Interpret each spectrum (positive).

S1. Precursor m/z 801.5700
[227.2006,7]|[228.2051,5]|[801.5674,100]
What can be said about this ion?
[M+Na]+ of C42H82O12; a weak lead is CCCCCCCCCCCC(=O)OCCOCCOCCOCCOCCOCCOCCOCCOCCOC(=O)CCCCCCCCCCC or something close to it. This scan alone may not settle the call. It comes off at 11.9 min.
Chance of each structure for C42H82O12 [M+Na]+: CCCCCCCCCCCC(=O)OCCOCCOCCOCCOCCOCCOCCOCCOCCOC(=O)CCCCCCCCCCC, p=62%; not listed, p=38%
Fragment ions: 227.2006 C14H27O2+; 801.5674 precursor

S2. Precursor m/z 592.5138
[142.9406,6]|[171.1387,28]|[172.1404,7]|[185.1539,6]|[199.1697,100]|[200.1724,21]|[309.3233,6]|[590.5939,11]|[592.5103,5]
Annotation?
Candidate ion formulas, none certain: C40H66NO2+ (score 0.08, explains 54%). It comes off at 12.3 min.

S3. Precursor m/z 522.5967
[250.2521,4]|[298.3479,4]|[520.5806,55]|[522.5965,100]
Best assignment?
Composition C36H76N+; not identified further. It comes off at 12.4 min.

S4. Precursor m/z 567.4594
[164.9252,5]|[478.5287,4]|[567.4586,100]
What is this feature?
Tentative composition C32H64NaO6+. This ion alone may not settle the call. It comes off at 12.7 min.

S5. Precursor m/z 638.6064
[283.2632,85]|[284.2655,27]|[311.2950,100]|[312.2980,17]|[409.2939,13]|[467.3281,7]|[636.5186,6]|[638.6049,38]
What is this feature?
Tentative composition C40H80NO4+. It comes off at 12.9 min.
Fragment ions: 283.2632 C18H35O2+; 311.2950 C20H39O2+; 638.6049 precursor

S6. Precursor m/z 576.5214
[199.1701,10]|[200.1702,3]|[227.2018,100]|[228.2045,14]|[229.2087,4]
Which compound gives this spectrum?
Tentative composition C33H70NO6+. It comes off at 13.0 min.
Fragment ions: 199.1701 C12H23O2+; 227.2018 C14H27O2+

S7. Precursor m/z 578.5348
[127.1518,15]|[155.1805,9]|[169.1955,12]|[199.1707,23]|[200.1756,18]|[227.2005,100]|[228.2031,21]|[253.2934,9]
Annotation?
By mass alone: 169.1955 C12H25+, 155.1805 C11H23+. It comes off at 13.1 min.

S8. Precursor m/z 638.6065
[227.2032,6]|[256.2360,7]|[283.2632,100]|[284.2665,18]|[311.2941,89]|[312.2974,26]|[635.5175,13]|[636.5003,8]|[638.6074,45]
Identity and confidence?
Tentative composition C40H80NO4+. It comes off at 13.3 min.
Fragment ions: 283.2632 C18H35O2+; 311.2941 C20H39O2+; 638.6074 precursor

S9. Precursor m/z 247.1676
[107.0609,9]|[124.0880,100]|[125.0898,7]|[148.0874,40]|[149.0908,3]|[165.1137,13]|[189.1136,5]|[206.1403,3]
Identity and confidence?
Tentative composition C12H19N6+. It comes off at 14.2 min.
Fragment ions: 107.0609 C6H7N2+ (loss of C6H12N4); 124.0880 C6H10N3+ (loss of C6H9N3); 148.0874 C8H10N3+ (loss of C4H9N3); 165.1137 C8H13N4+ (loss of C4H6N2); 189.1136 C10H13N4+ (loss of C2H6N2)

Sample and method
Study organism: Homo sapiens
Acquired on: maXis
Sample: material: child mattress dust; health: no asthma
Study: Mattress Dust
Keywords: asthma
